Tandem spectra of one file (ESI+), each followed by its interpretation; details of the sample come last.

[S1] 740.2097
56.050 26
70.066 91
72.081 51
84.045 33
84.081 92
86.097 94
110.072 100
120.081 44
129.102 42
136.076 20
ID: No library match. No confident formula. Small ions: 110.072 C5H8N3+, 86.097 C5H12N+, 84.081 C5H10N+. Observed at 153 s.

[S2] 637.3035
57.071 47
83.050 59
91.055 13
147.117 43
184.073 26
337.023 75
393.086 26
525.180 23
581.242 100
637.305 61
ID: Best ion formula, uncertain: C33H51O8P2+. Confidence 0.66. Observed at 198 s.

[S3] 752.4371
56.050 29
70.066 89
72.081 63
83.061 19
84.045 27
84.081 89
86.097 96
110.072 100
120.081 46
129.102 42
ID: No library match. No confident formula. Small ions: 110.072 C5H8N3+, 86.097 C5H12N+, 84.081 C5H10N+. Observed at 159 s.

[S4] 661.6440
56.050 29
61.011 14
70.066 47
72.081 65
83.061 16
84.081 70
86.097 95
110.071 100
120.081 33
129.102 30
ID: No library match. No confident formula. Small ions: 110.071 C5H8N3+, 86.097 C5H12N+, 84.081 C5H10N+. Observed at 152 s.

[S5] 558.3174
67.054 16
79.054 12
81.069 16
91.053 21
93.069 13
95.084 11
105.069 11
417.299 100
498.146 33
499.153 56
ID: Best ion formula, uncertain: C28H49NO8P+. Observed at 180 s.

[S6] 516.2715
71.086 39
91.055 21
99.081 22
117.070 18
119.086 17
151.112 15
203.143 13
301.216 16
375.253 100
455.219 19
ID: Tentatively the lipid LPE 20:5;O (C25H42NO8P, [M+H]+). Confidence 0.60. Observed at 161 s.

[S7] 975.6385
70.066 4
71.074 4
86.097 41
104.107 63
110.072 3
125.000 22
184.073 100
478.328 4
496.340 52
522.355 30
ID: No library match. No confident formula. Small ions: 104.107 C5H14NO+, 86.097 C5H12N+. Observed at 176 s.

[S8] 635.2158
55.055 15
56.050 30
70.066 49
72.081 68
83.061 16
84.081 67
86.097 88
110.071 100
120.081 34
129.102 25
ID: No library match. No confident formula. Small ions: 110.071 C5H8N3+, 86.097 C5H12N+, 72.081 C4H10N+. Observed at 151 s.

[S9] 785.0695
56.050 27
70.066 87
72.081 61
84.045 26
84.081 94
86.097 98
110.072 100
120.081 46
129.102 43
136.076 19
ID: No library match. No confident formula. Small ions: 110.072 C5H8N3+, 86.097 C5H12N+, 84.081 C5H10N+. Observed at 157 s.

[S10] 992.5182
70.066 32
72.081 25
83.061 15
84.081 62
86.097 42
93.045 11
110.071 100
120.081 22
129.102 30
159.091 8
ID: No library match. No confident formula. Small ions: 110.071 C5H8N3+, 86.097 C5H12N+, 84.081 C5H10N+. Observed at 153 s.

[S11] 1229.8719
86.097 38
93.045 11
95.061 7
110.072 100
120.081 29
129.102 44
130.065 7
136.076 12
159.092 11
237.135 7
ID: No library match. No confident formula. Small ions: 120.081 C8H10N+, 110.072 C5H8N3+, 86.097 C5H12N+. Observed at 151 s.

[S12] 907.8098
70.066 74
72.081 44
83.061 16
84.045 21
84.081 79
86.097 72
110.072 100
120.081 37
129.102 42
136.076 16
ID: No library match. No confident formula. Small ions: 110.072 C5H8N3+, 84.081 C5H10N+, 70.066 C4H8N+. Observed at 151 s.

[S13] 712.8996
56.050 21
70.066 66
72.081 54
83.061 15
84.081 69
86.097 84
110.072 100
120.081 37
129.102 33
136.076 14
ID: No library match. No confident formula. Small ions: 110.072 C5H8N3+, 86.097 C5H12N+, 84.081 C5H10N+. Observed at 160 s.

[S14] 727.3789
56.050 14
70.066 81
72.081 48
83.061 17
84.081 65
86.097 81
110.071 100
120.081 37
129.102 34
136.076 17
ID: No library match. No confident formula. Small ions: 110.071 C5H8N3+, 86.097 C5H12N+, 70.066 C4H8N+. Observed at 152 s.

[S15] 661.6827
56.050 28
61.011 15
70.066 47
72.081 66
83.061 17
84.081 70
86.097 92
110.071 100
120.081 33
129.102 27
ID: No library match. No confident formula. Small ions: 110.071 C5H8N3+, 86.097 C5H12N+, 84.081 C5H10N+. Observed at 149 s.

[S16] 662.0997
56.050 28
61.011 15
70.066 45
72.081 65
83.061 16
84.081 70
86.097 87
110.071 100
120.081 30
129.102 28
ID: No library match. No confident formula. Small ions: 110.071 C5H8N3+, 86.097 C5H12N+, 84.081 C5H10N+. Observed at 153 s.

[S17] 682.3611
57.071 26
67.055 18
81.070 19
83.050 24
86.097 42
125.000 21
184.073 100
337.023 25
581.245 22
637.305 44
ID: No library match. No confident formula. Mass differences fit C2H7N to 637.305. Small ions: 86.097 C5H12N+, 83.050 C5H7O+, 57.071 C4H9+. Observed at 198 s.

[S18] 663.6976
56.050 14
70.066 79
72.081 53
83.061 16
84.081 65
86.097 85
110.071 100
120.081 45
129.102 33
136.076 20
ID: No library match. No confident formula. Small ions: 110.071 C5H8N3+, 86.097 C5H12N+, 70.066 C4H8N+. Observed at 153 s.

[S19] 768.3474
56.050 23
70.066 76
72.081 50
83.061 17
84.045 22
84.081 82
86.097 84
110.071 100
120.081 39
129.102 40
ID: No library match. No confident formula. Small ions: 110.071 C5H8N3+, 86.097 C5H12N+, 84.081 C5H10N+. Observed at 155 s.

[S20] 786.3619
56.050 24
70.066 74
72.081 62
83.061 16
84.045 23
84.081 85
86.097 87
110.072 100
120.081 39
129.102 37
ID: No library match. No confident formula. Small ions: 110.072 C5H8N3+, 86.097 C5H12N+, 84.081 C5H10N+. Observed at 159 s.

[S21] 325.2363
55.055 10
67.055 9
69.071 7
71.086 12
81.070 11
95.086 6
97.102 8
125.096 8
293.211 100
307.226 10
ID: Tentatively the lipid FA 18:3;O2 methyl ester (C19H32O4, [M+H]+). Confidence 0.63. Observed at 185 s.

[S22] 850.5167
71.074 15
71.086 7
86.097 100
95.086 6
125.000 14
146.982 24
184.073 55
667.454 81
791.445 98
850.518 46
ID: Ion C44H78NNaO11P+, likely [M+Na]+ of C44H78NO11P; structure open. Confidence 0.75. Observed at 195 s.

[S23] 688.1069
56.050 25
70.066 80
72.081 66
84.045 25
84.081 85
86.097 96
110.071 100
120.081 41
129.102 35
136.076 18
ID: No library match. No confident formula. Small ions: 110.071 C5H8N3+, 86.097 C5H12N+, 84.081 C5H10N+. Observed at 157 s.

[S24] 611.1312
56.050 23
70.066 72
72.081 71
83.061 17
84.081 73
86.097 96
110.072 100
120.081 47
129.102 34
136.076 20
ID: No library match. No confident formula. Small ions: 110.072 C5H8N3+, 86.097 C5H12N+, 84.081 C5H10N+. Observed at 163 s.

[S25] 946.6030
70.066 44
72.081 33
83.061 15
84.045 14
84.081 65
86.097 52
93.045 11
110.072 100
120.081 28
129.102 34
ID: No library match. No confident formula. Small ions: 110.072 C5H8N3+, 86.097 C5H12N+, 84.081 C5H10N+. Observed at 148 s.

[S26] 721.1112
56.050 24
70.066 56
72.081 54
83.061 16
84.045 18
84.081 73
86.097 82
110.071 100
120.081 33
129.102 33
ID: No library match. No confident formula. Small ions: 110.071 C5H8N3+, 86.097 C5H12N+, 84.081 C5H10N+. Observed at 153 s.

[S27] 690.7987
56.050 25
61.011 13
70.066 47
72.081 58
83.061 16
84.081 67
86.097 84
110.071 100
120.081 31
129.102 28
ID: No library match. No confident formula. Small ions: 110.071 C5H8N3+, 86.097 C5H12N+, 84.081 C5H10N+. Observed at 153 s.

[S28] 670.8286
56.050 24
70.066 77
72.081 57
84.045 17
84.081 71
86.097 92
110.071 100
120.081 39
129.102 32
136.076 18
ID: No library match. No confident formula. Small ions: 110.071 C5H8N3+, 86.097 C5H12N+, 70.066 C4H8N+. Observed at 155 s.

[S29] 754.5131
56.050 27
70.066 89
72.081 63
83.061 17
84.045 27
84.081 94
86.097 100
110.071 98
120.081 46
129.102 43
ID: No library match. No confident formula. Small ions: 110.071 C5H8N3+, 86.097 C5H12N+, 84.081 C5H10N+. Observed at 154 s.

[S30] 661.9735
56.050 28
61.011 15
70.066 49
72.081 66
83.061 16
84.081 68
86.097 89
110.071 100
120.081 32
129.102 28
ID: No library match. No confident formula. Small ions: 110.071 C5H8N3+, 86.097 C5H12N+, 84.081 C5H10N+. Observed at 152 s.

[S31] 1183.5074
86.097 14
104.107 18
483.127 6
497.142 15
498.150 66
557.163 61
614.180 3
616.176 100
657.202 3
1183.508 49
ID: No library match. No confident formula. Small ions: 104.107 C5H14NO+, 86.097 C5H12N+. Observed at 173 s.

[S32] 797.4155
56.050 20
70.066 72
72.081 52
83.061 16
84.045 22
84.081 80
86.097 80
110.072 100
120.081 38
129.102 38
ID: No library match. No confident formula. Small ions: 110.072 C5H8N3+, 86.097 C5H12N+, 84.081 C5H10N+. Observed at 156 s.

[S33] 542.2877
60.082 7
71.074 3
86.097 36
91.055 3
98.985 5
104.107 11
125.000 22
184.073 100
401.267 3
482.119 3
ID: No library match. Tentative formulas, best first: C27H45NO8P+, score 0.14. Small ions: 104.107 C5H14NO+, 86.097 C5H12N+, 60.082 C3H10N+. Observed at 167 s.

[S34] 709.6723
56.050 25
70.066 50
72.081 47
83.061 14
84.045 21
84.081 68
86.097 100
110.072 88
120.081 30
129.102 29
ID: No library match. No confident formula. Small ions: 110.072 C5H8N3+, 86.097 C5H12N+, 84.081 C5H10N+. Observed at 154 s.

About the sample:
Organism or sample type: Golden Syrian hamster
Instrument: Q Exactive Plus
Study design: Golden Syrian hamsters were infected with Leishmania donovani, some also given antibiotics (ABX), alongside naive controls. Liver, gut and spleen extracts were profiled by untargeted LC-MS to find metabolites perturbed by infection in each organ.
Treatment: no antibiotics
Material: spleen
Health: infected with Leishmania donovani
Method: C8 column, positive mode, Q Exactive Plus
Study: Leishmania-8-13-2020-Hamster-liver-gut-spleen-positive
